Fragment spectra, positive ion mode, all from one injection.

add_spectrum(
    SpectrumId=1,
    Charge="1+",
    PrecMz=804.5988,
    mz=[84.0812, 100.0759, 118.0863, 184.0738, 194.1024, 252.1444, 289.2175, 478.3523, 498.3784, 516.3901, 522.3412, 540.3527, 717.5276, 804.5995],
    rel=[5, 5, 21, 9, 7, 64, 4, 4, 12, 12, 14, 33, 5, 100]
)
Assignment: By mass alone: 118.0863 C5H12NO2+, 100.0759 C5H10NO+, 84.0812 C5H10N+. It comes off at 569 s.

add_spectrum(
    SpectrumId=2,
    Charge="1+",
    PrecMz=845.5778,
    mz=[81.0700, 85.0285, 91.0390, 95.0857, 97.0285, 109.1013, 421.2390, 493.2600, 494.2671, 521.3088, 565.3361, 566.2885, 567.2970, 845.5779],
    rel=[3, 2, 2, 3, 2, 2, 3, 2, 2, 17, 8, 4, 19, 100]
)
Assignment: Tentative composition C48H82N2O8P+. Another ion of the same compound would help confirm this. It comes off at 573 s.

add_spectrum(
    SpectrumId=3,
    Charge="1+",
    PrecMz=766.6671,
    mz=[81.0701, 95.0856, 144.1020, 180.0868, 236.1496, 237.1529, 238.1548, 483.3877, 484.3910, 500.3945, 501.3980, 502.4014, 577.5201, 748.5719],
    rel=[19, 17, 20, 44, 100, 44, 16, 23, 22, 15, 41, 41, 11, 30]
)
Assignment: By mass alone: 144.1020 C7H14NO2+, 95.0856 C7H11+, 81.0701 C6H9+. It comes off at 574 s.

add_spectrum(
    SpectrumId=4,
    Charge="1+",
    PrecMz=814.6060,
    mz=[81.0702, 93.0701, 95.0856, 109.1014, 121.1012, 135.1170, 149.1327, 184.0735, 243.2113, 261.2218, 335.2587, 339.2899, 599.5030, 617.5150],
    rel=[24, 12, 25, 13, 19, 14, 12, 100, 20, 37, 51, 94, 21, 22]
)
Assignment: By mass alone: 121.1012 C9H13+, 95.0856 C7H11+, 81.0702 C6H9+. It comes off at 575 s.

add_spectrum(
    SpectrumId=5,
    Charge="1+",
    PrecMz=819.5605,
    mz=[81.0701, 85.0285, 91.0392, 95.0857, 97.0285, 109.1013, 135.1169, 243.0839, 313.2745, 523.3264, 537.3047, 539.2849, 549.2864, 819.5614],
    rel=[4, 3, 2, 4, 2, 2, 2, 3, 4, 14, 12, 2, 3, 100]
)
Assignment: By mass alone: 95.0857 C7H11+, 85.0285 C4H5O2+, 81.0701 C6H9+. It comes off at 575 s.

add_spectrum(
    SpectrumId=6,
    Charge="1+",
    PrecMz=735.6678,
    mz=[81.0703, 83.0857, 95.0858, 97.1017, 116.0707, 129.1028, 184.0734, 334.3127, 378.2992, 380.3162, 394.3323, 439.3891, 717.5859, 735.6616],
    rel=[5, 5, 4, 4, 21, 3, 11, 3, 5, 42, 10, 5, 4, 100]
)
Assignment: By mass alone: 116.0707 C5H10NO2+, 83.0857 C6H11+, 81.0703 C6H9+. It comes off at 577 s.

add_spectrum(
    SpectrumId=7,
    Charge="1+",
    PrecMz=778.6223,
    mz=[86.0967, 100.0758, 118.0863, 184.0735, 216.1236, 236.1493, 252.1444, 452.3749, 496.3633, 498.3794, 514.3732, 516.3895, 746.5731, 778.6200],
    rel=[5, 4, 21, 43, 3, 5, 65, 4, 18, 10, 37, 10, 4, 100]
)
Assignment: By mass alone: 118.0863 C5H12NO2+, 100.0758 C5H10NO+, 86.0967 C5H12N+. It comes off at 577 s.

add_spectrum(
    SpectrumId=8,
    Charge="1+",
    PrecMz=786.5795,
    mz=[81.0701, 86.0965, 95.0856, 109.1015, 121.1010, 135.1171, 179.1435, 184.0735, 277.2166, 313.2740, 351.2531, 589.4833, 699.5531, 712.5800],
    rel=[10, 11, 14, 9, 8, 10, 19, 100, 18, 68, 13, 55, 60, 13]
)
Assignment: Neutral losses: C2H2O3 to 712.5800. By mass alone: 95.0856 C7H11+, 86.0965 C5H12N+, 81.0701 C6H9+. It comes off at 579 s.

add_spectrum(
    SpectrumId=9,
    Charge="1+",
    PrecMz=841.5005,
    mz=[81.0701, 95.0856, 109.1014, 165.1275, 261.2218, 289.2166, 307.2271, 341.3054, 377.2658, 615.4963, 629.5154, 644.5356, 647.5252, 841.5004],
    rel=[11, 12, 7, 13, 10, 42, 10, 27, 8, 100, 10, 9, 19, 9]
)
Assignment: By mass alone: 165.1275 C11H17O+, 95.0856 C7H11+, 81.0701 C6H9+. It comes off at 580 s.

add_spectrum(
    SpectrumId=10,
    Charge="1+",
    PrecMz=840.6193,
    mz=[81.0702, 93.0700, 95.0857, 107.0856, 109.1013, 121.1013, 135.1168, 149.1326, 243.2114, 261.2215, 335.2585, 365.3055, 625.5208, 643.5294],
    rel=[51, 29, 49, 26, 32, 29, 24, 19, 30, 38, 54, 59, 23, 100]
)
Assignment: By mass alone: 109.1013 C8H13+, 95.0857 C7H11+, 81.0702 C6H9+. It comes off at 584 s.

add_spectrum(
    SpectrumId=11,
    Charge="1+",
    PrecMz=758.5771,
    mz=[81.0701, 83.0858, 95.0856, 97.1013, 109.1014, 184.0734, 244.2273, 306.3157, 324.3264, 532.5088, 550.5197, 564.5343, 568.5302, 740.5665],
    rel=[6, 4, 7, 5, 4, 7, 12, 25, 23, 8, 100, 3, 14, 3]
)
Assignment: Ranked ion formulas (unconfirmed): C42H80NO10+ 0.86. If right, neutral C42H79NO10, [M+H]+. If C42H80NO10+: main product ions: 568.5302 C35H70NO4+, 550.5197 C35H68NO3+, 324.3264 C21H42NO+, 306.3157 C21H40N+. It comes off at 584 s.

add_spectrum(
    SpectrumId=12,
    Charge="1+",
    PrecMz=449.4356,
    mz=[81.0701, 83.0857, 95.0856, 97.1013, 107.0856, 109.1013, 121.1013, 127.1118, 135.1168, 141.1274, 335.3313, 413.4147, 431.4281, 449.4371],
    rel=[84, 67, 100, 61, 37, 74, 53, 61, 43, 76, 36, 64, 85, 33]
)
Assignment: Neutral losses: 2 H2O to 413.4147. Composition C30H57O2+; not identified further. It comes off at 593 s.

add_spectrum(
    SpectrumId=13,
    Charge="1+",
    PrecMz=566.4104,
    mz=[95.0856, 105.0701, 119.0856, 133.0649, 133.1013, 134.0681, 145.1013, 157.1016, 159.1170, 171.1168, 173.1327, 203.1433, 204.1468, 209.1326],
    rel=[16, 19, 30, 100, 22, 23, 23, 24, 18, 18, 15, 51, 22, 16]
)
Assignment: By mass alone: 157.1016 C12H13+, 145.1013 C11H13+, 119.0856 C9H11+. It comes off at 594 s.

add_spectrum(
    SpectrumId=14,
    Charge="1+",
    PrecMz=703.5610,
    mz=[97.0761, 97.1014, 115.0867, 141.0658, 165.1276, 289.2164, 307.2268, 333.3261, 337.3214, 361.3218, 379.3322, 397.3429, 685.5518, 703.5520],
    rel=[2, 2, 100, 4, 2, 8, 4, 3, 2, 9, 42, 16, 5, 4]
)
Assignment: By mass alone: 115.0867 C5H11N2O+. Ranked ion formulas (unconfirmed): C42H75N2O6+ 0.37. It comes off at 595 s.

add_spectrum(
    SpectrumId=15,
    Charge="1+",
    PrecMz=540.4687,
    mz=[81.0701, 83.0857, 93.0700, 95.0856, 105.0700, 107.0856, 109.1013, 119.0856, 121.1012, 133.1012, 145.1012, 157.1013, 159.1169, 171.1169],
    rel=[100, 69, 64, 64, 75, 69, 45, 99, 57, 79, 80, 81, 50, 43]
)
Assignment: By mass alone: 157.1013 C12H13+, 119.0856 C9H11+, 81.0701 C6H9+. It comes off at 597 s.

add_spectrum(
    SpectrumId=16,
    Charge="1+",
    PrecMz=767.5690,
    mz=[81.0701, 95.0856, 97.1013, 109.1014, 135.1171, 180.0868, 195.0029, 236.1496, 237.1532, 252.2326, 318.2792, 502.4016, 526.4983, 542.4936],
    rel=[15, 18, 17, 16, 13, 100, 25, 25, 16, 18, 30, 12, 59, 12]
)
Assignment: By mass alone: 109.1014 C8H13+, 97.1013 C7H13+, 95.0856 C7H11+. It comes off at 604 s.

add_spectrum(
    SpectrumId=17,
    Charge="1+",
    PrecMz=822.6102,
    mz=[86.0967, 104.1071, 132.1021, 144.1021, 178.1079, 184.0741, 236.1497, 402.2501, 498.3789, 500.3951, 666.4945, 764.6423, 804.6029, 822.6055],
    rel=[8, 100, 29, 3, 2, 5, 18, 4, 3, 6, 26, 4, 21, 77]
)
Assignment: By mass alone: 132.1021 C6H14NO2+, 104.1071 C5H14NO+, 86.0967 C5H12N+. It comes off at 604 s.

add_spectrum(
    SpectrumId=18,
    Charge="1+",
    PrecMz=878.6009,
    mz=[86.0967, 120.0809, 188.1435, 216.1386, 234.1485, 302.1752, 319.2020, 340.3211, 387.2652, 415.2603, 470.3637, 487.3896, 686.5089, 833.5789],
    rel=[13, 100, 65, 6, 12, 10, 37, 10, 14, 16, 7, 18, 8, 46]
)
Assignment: Neutral losses: CH3NO to 833.5789. Tentative composition C50H80N5O8+. Another ion of the same compound would help confirm this. It comes off at 607 s.

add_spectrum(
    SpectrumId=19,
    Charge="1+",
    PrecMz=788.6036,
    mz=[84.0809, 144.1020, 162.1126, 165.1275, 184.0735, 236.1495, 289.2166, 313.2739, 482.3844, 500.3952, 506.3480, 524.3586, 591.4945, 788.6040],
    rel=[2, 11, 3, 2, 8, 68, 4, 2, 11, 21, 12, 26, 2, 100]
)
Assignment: By mass alone: 162.1126 C7H16NO3+, 144.1020 C7H14NO2+. It comes off at 608 s.

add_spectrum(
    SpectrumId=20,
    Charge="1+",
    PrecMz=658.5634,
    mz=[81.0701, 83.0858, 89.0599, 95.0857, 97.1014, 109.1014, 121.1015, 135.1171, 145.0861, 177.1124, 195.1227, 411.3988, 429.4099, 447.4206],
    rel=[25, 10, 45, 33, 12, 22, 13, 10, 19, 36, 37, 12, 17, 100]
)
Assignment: Likely formula C38H72O7 ([M+NH4]+, ion C38H76NO7+). It comes off at 611 s.

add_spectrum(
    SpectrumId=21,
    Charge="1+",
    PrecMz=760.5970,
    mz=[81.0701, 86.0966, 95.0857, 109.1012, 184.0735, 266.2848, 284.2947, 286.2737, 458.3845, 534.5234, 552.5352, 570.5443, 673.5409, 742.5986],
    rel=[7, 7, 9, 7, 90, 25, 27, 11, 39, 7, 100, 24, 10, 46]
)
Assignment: Tentatively the lipid SM 36:3;O3 (C41H79N2O7P, [M+NH4]+). It comes off at 614 s.

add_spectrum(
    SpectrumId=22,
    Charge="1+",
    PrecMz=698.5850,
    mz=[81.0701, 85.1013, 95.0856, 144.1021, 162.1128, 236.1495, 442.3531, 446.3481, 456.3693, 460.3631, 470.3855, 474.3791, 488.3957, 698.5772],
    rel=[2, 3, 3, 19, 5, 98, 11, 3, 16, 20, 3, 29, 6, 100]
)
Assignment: By mass alone: 162.1128 C7H16NO3+, 144.1021 C7H14NO2+. Ranked ion formulas (unconfirmed): C41H81NO5P+ 0.15. It comes off at 617 s.

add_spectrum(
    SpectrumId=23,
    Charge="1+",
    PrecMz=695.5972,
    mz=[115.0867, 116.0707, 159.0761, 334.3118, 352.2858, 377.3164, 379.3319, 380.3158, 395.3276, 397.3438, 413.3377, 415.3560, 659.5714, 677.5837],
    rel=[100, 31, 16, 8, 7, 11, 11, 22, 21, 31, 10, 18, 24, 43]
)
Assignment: By mass alone: 159.0761 C6H11N2O3+, 116.0707 C5H10NO2+, 115.0867 C5H11N2O+. Ranked ion formulas (unconfirmed): C41H79N2O6+ 0.16. It comes off at 622 s.

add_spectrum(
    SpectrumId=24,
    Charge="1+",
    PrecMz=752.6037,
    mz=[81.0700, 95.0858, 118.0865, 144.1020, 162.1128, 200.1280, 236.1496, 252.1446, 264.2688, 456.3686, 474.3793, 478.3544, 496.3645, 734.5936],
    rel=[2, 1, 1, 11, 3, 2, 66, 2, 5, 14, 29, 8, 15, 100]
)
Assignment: Neutral losses: H2O to 734.5936. Tentative composition C44H82NO8+. A better scan would help confirm this. It comes off at 623 s.

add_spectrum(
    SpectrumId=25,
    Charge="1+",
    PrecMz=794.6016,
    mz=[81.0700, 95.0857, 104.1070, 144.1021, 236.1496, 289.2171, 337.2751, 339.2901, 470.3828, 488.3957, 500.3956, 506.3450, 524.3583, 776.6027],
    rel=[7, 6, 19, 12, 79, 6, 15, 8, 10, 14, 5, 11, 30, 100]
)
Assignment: By mass alone: 144.1021 C7H14NO2+, 104.1070 C5H14NO+, 81.0700 C6H9+. It comes off at 625 s.

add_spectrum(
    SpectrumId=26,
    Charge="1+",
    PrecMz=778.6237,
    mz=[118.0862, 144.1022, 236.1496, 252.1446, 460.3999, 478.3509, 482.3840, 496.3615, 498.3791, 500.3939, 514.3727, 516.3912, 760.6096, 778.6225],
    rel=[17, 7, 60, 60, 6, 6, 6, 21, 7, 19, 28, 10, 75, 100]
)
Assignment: By mass alone: 144.1022 C7H14NO2+, 118.0862 C5H12NO2+. It comes off at 626 s.

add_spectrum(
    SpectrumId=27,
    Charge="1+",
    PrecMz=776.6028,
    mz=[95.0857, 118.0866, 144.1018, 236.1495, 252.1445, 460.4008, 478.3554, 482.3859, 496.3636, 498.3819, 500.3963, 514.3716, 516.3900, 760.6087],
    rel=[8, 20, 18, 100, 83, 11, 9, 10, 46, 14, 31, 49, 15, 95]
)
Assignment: By mass alone: 118.0866 C5H12NO2+, 95.0857 C7H11+. It comes off at 626 s.

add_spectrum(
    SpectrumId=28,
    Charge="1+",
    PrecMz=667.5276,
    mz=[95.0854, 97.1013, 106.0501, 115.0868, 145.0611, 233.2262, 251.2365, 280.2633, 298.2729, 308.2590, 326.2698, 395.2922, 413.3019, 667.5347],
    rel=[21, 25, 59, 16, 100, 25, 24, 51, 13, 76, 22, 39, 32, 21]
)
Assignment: Main product ions: 308.2590 C19H34NO2+, 145.0611 C5H9N2O3+, 106.0501 C3H8NO3+. Likely formula C38H70N2O7 ([M+H]+, ion C38H71N2O7+). Likely class: Carboxylic acids and derivatives. It comes off at 634 s.
Ranked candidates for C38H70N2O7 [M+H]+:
CCCCCCC=CCCCCCCCC(=O)OC(CCCCCCCC)CCCCCCCC(=O)NCC(=O)NC(CO)C(=O)O, p=0.11
CC(C)CCCCCCCCC=CCCC(=O)OC(CCCCCCCCCCCC(C)C)CC(=O)NCC(=O)NC(CO)C(=O)O (in silico), p=0.03
something else, p=0.86

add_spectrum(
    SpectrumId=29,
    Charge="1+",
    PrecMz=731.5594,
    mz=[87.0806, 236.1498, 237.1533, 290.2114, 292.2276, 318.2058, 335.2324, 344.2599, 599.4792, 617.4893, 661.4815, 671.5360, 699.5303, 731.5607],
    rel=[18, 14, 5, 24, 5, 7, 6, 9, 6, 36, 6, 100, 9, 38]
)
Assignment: Neutral losses: C2H4O2 to 671.5360. By mass alone: 87.0806 C5H11O+. Ranked ion formulas (unconfirmed): C43H75N2O7+ 0.19. It comes off at 637 s.

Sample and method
Source given for the study: intertidal stromatolite eubacteria ensemble
Mass spectrometer: Q Exactive
Preparation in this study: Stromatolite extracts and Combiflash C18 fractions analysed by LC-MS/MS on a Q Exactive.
Setting: intertidal pool
Flag: 7
Material: stromatolite
Study: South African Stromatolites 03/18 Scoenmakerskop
